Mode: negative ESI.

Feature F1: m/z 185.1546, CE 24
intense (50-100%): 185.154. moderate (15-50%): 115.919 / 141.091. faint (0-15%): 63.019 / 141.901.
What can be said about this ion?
Tentative composition C11H21O2-. The spectrum may be mixed. Observed at 16.2 min.

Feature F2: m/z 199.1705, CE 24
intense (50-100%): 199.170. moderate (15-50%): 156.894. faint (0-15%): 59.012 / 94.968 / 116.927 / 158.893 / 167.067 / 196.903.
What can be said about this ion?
Tentative composition C12H23O2-. The spectrum may be mixed. Observed at 16.1 min.

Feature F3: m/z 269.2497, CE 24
intense (50-100%): 59.013 [C2H3O2-] / 269.248 [C17H33O2- (precursor)]. faint (0-15%): 83.050 [C5H7O- (loss of C12H26O)] / 154.100 / 237.873.
Which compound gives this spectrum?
Likely formula C17H34O2 ([M-H]-, ion C17H33O2-). A better scan would help confirm this. Confidence 0.90. The spectrum may be mixed. Observed at 16.2 min.
Candidates for C17H34O2 [M-H]-, with the chance of each: 17-hydroxyheptadecanal, O=CCCCCCCCCCCCCCCCCO: 0.08; heptadec-8-ene-1,2-diol, CCCCCCCCC=CCCCCCC(O)CO: 0.05; none of these: 0.87

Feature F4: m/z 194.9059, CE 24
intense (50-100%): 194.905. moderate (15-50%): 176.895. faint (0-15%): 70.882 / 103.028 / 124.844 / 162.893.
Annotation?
Likely inorganic or metal-containing ion. Confidence 0.65. Observed at 16.3 min.

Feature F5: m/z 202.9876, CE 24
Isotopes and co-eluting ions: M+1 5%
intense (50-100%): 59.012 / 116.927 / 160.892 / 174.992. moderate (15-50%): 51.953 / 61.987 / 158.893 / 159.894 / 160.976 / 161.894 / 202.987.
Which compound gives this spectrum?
Losses from the precursor: CO to 174.992, C2H2O to 160.976. Formula: undetermined. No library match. Observed at 16.1 min.

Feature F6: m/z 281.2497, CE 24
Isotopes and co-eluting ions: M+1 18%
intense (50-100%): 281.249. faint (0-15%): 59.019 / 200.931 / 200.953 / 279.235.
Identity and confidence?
Tentative composition C18H33O2-. Observed at 16.2 min.

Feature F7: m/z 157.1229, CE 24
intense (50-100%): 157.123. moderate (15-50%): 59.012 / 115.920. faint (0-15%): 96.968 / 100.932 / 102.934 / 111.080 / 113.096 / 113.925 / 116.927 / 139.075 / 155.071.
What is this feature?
Tentative composition C9H17O2-. A better scan would help confirm this. The spectrum may be mixed. Observed at 16.2 min.

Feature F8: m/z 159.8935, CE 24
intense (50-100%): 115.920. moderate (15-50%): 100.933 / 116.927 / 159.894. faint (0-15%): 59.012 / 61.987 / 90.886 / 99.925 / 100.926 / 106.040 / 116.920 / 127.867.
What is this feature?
Likely inorganic or metal-containing ion. Confidence 0.80. Observed at 16.1 min.

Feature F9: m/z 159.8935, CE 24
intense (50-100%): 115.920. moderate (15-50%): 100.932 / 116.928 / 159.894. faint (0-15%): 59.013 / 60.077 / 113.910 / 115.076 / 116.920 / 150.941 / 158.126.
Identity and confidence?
Likely inorganic or metal-containing ion. Confidence 0.80. The spectrum may be mixed. Observed at 16.3 min.

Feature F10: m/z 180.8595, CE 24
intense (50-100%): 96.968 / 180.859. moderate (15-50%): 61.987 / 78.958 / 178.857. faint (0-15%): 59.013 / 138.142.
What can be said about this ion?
Likely inorganic or metal-containing ion. Confidence 0.80. The spectrum may be mixed. Observed at 16.2 min.

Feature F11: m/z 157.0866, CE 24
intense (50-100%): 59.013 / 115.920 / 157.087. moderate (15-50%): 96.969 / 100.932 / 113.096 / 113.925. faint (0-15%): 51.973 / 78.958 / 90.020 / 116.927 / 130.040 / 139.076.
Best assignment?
Formula: undetermined. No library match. The spectrum may be mixed. Observed at 16.1 min.

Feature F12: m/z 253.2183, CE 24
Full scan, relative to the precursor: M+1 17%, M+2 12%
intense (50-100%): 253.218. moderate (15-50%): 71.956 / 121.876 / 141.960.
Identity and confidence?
The ion is C16H29O2-. A better scan would help confirm this. Observed at 16.3 min.

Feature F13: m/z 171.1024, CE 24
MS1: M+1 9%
intense (50-100%): 171.102 [C9H15O3- (precursor)]. moderate (15-50%): 89.023 [C3H5O3- (loss of C6H10)] / 127.112 [C8H15O- (loss of CO2)]. faint (0-15%): 59.013 [C2H3O2- (loss of C7H12O)] / 126.158 / 127.076 [C7H11O2- (loss of C2H4O)] / 130.086 / 168.877.
Which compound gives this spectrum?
Tentative composition C9H15O3-. A better scan would help confirm this. Confidence 0.71. Observed at 16.1 min.

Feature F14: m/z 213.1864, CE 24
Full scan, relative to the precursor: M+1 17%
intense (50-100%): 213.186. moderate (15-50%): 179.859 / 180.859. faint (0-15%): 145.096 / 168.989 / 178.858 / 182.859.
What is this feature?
Likely inorganic or metal-containing ion. Confidence 0.80. Observed at 16.2 min.

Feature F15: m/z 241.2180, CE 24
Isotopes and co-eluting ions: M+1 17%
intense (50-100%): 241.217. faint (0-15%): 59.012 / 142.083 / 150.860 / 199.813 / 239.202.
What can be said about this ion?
Tentative composition C15H29O2-. Observed at 16.2 min.

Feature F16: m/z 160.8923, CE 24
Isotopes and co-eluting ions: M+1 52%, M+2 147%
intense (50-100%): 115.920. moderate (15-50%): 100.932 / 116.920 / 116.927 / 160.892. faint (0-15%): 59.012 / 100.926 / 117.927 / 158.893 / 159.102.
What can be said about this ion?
Likely inorganic or metal-containing ion. Confidence 0.80. Observed at 16.1 min.

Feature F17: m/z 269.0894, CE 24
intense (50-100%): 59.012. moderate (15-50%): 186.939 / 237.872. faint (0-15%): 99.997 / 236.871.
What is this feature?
Formula candidates: C9H17O9- (score 0.10, explains 39%). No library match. The spectrum may be mixed. Observed at 16.1 min.

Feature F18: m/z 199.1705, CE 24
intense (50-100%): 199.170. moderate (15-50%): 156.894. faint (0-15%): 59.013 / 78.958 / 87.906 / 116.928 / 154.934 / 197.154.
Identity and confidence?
Tentative composition C12H23O2-. A better scan would help confirm this. The spectrum may be mixed. Observed at 16.2 min.

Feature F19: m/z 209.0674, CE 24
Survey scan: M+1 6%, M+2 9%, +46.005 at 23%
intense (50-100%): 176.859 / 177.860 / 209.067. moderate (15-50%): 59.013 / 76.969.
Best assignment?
Likely inorganic or metal-containing ion. Confidence 0.80. Observed at 16.2 min.

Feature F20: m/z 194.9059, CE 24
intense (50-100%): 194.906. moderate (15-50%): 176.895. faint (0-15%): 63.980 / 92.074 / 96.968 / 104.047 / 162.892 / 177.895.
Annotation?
Likely inorganic or metal-containing ion. Confidence 0.80. Observed at 16.1 min.

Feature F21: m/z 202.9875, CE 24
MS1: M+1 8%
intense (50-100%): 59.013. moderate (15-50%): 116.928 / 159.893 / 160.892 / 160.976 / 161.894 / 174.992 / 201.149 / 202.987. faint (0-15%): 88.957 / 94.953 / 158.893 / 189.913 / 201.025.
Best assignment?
Losses from the precursor: CO to 174.992, C2H2O to 160.976. Formula: undetermined. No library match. Observed at 16.3 min.

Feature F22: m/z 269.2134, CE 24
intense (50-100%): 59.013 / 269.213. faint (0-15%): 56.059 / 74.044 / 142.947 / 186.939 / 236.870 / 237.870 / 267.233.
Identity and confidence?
Formula candidates: C16H29O3- (score 0.30, explains 30%). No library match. The spectrum may be mixed. Observed at 16.1 min.

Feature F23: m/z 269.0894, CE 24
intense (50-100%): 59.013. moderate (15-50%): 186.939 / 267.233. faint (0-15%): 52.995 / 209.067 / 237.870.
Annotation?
Formula candidates: C9H17O9- (score 0.12, explains 46%); C10H21O4S2- (score 0.10, explains 46%). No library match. The spectrum may be mixed. Observed at 16.3 min.

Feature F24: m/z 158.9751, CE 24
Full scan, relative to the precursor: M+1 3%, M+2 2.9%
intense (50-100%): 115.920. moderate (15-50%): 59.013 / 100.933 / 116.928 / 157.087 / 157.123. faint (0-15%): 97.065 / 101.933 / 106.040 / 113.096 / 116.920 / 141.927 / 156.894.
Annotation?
Likely inorganic or metal-containing ion. Confidence 0.80. Observed at 16.2 min.

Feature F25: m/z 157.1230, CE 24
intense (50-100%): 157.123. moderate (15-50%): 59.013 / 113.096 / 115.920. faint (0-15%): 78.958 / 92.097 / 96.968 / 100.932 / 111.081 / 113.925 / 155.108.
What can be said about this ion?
Formula: undetermined. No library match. The spectrum may be mixed. Observed at 16.1 min.

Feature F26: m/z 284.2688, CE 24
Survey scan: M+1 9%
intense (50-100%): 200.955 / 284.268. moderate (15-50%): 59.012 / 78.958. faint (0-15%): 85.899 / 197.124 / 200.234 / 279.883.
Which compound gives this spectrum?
Tentative composition C18H35O2-. The selected precursor is its M+1 isotope peak. Observed at 16.2 min.

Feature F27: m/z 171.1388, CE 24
intense (50-100%): 127.112 [C8H15O- (loss of C2H4O)] / 171.138 [C10H19O2- (precursor)]. moderate (15-50%): 89.023 / 127.076 [C7H11O2- (loss of C3H8)] / 169.087. faint (0-15%): 54.974 / 60.900.
Identity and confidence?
Likely formula C10H20O2 ([M-H]-, ion C10H19O2-). A better scan would help confirm this. Confidence 0.73. The spectrum may be mixed. Observed at 16.3 min.
Candidates for C10H20O2 [M-H]-, with the chance of each: 2-ethyl-4,4-dimethylhexanoic acid, CCC(CC(C)(C)CC)C(=O)O: 0.10; 4-methyl-2-(propan-2-yl)hexanoic acid, CCC(C)CC(C(=O)O)C(C)C: 0.03; none of these: 0.87

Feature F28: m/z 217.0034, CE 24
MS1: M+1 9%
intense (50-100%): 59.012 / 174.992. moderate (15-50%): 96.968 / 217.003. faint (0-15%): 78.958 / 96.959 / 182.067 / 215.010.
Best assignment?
Losses from the precursor: C2H2O to 174.992. Formula candidates: C4H11O6P2- (score 0.53, explains 66%); C5H5N4O4S- (score 0.45, explains 61%). If right, neutral C4H12O6P2, [M-H]-. Assuming C4H11O6P2-: main product ions: 174.992 C2H9O5P2-, 59.012 C2H3O2-. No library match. Observed at 16.2 min.

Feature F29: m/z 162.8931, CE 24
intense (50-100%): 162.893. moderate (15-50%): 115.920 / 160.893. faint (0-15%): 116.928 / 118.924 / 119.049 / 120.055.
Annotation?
Likely inorganic or metal-containing ion. Confidence 0.80. Observed at 16.1 min.

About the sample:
Source: Homo sapiens
Acquired on: Thermo Q Exactive Orbitrap
Genotype: IFITM3 overexpression
Material: cultured cells
Strain: K562
Sample: chromatography: Reversed phase; ACQUITY UPLC HSS T3 (150 x 2.1mm,1.8um); group: K562 Oe-IFITM3
Study: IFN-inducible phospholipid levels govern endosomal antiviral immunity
